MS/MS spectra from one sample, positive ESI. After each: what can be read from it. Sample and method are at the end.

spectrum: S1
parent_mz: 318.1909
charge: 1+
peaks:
* 95.050 -> 26 C6H7O+
* 99.045 -> 23 C5H7O2+
* 153.091 -> 25 C9H13O2+
* 155.107 -> 21 C9H15O2+
* 174.969 -> 24
* 247.133 -> 22 C15H19O3+
* 249.112 -> 100
* 265.144 -> 29 C15H21O4+
* 269.011 -> 31
* 283.155 -> 40 C15H23O5+
$$$$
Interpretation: Likely formula C15H24O6 ([M+NH4]+, ion C15H28NO6+). A better scan would help confirm this. Confidence 0.91. Retention time: 159 s.

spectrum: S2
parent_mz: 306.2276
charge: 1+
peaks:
* 59.050 -> 100 C3H7O+
* 84.045 -> 15
* 99.045 -> 11 C5H7O2+
* 101.060 -> 8 C5H9O2+
* 107.086 -> 12 C8H11+
* 125.096 -> 10 C8H13O+
* 130.050 -> 8
* 207.138 -> 11 C13H19O2+
* 243.159 -> 37 C13H23O4+
* 244.163 -> 9
$$$$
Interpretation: Likely formula C15H28O5 ([M+NH4]+, ion C15H32NO5+). Confidence 0.72. Retention time: 164 s.

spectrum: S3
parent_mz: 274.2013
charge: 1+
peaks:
* 70.066 -> 6 C4H8N+
* 93.070 -> 5 C7H9+
* 103.055 -> 5 C8H7+
* 110.072 -> 20
* 120.081 -> 100 C8H10N+
* 121.084 -> 12
* 132.012 -> 4
* 166.061 -> 7
* 235.119 -> 16
* 274.201 -> 5 precursor
$$$$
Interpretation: Best ion formula, uncertain: C14H28NO4+. A better scan would help confirm this. Confidence 0.80. Retention time: 165 s.

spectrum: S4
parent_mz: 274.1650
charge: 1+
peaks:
* 95.086 -> 5 C7H11+
* 97.102 -> 8 C7H13+
* 99.045 -> 6 C5H7O2+
* 119.086 -> 5 C9H11+
* 125.096 -> 7 C8H13O+
* 133.102 -> 5 C10H13+
* 137.096 -> 7 C9H13O+
* 211.133 -> 6 C12H19O3+
* 215.128 -> 100 C11H19O4+
* 216.131 -> 13
$$$$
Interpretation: Likely formula C13H20O5 ([M+NH4]+, ion C13H24NO5+). Confidence 0.89. Retention time: 156 s.

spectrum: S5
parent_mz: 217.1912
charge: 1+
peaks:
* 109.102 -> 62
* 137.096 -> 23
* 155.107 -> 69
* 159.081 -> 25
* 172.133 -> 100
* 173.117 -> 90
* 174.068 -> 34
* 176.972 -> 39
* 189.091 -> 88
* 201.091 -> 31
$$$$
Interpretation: Best ion formula, uncertain: C11H25N2O2+. Another ion of the same compound would help confirm this. Some main peaks are unassigned, so the spectrum may be mixed. Retention time: 160 s.

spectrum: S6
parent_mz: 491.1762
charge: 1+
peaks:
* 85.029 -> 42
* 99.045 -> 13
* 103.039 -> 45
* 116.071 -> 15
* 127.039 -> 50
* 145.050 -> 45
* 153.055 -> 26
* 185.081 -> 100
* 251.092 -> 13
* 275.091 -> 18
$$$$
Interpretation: Low-mass fragments fit 153.055 C8H9O3+, 145.050 C6H9O4+, 127.039 C6H7O3+, 116.071 C5H10NO2+, 103.039 C4H7O3+, 99.045 C5H7O2+, 85.029 C4H5O2+. No formula scored well. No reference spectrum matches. Retention time: 164 s.

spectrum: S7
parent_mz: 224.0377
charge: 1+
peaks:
* 113.964 -> 14 C3NO2S+
* 141.959 -> 12
* 149.096 -> 7
* 155.975 -> 7
* 159.969 -> 8
* 163.009 -> 7 C8H5NOS+•
* 191.004 -> 13 C9H5NO2S+•
* 207.138 -> 7
* 209.014 -> 12 C9H7NO3S+•
* 224.038 -> 100 precursor
$$$$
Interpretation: Likely formula C10H9NO3S ([M+H]+, ion C10H10NO3S+). Confidence 0.84. Retention time: 162 s.

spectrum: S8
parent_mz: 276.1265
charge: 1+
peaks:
* 93.070 -> 11 C7H9+
* 97.011 -> 15 C5H5S+
* 109.102 -> 10 C8H13+
* 132.012 -> 23 C4H6NO2S+
* 154.123 -> 19 C9H16NO+
* 212.110 -> 28 C11H18NOS+
* 230.121 -> 20 C11H20NO2S+
* 258.116 -> 20 C12H20NO3S+
* 259.100 -> 11 C12H19O4S+
* 276.126 -> 100 precursor
$$$$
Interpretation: Tentatively 2-(7-carboxyheptyl)-1,3-thiazolidine-4-carboxylic acid, O=C(O)CCCCCCCC1NC(C(=O)O)CS1 (C12H21NO4S, [M+H]+). Class: Carboxylic acids and derivatives. Confidence 0.68. Retention time: 162 s.
Possible structures for C12H21NO4S [M+H]+ (probability): 2-(7-carboxyheptyl)-1,3-thiazolidine-4-carboxylic acid, O=C(O)CCCCCCCC1NC(C(=O)O)CS1 68%; other 32%

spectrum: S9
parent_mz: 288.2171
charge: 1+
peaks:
* 99.045 -> 80 C5H7O2+
* 125.096 -> 28 C8H13O+
* 127.076 -> 40 C7H11O2+
* 167.107 -> 30
* 189.128 -> 29 C13H17O+
* 207.138 -> 100 C13H19O2+
* 209.154 -> 36 C13H21O2+
* 225.148 -> 27 C13H21O3+
* 237.112 -> 55
* 255.123 -> 34
$$$$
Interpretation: Likely formula C15H26O4 ([M+NH4]+, ion C15H30NO4+). Confidence 0.79. Retention time: 158 s.

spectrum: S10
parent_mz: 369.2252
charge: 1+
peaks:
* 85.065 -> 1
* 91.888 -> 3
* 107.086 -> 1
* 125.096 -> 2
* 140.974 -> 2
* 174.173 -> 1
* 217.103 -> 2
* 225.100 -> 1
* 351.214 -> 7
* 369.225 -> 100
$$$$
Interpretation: Best ion formula, uncertain: C18H34NaO6+. A better scan would help confirm this. Retention time: 158 s.

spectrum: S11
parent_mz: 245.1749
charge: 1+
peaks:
* 74.097 -> 20
* 99.045 -> 22 C5H7O2+
* 121.101 -> 28 C9H13+
* 123.081 -> 41 C8H11O+
* 124.087 -> 100
* 147.117 -> 20 C11H15+
* 169.086 -> 21
* 176.972 -> 19
* 193.123 -> 32 C12H17O2+
* 211.133 -> 56 C12H19O3+
$$$$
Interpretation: Likely formula C13H24O4 ([M+H]+, ion C13H25O4+). A better scan would help confirm this. Confidence 0.86. Retention time: 163 s.

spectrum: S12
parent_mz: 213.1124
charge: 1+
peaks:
* 83.086 -> 43 C6H11+
* 95.086 -> 21 C7H11+
* 109.102 -> 20 C8H13+
* 111.081 -> 27 C7H11O+
* 154.123 -> 71
* 157.086 -> 22 C8H13O3+
* 167.070 -> 44 C9H11O3+
* 172.133 -> 28
* 175.097 -> 22 C8H15O4+
* 213.112 -> 100 precursor
$$$$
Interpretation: The ion is C11H17O4+. Confidence 0.98. Retention time: 156 s.
Possible structures for C11H16O4 [M+H]+ (probability): 8-oxo-8-prop-2-ynoxyoctanoic acid, C#CCOC(=O)CCCCCCC(=O)O 20%; other 80%

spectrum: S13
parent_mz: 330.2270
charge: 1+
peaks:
* 127.076 -> 46 C7H11O2+
* 137.060 -> 43 C8H9O2+
* 151.075 -> 100 C9H11O2+
* 155.107 -> 46 C9H15O2+
* 175.119 -> 41
* 189.091 -> 33
* 209.117 -> 31
* 227.106 -> 29
* 255.101 -> 29
* 287.128 -> 31
$$$$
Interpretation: Best ion formula, uncertain: C17H32NO5+. Confidence 0.68. Retention time: 166 s.

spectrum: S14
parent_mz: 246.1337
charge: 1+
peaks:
* 123.081 -> 26 C8H11O+
* 124.087 -> 100
* 133.101 -> 16 C10H13+
* 151.112 -> 17 C10H15O+
* 169.086 -> 34 C9H13O3+
* 183.102 -> 25 C10H15O3+
* 189.091 -> 21
* 211.096 -> 21 C11H15O4+
* 224.928 -> 24
* 229.107 -> 19 C11H17O5+
$$$$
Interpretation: Likely formula C11H16O5 ([M+NH4]+, ion C11H20NO5+). Confidence 0.91. Retention time: 156 s.

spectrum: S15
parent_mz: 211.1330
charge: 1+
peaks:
* 85.065 -> 33 C5H9O+
* 93.070 -> 37 C7H9+
* 99.045 -> 64 C5H7O2+
* 107.086 -> 31 C8H11+
* 109.065 -> 28 C7H9O+
* 128.951 -> 75
* 133.101 -> 49 C10H13+
* 153.091 -> 69 C9H13O2+
* 193.122 -> 34 C12H17O2+
* 194.115 -> 100
$$$$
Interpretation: Likely formula C12H18O3 ([M+H]+, ion C12H19O3+). Confidence 0.91. Retention time: 160 s.

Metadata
Source: Homo sapiens
MS platform: Q Exactive
Study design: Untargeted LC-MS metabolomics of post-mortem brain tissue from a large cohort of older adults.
Material: brain tissue
Dataset: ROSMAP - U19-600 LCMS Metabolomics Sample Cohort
Keywords: brain
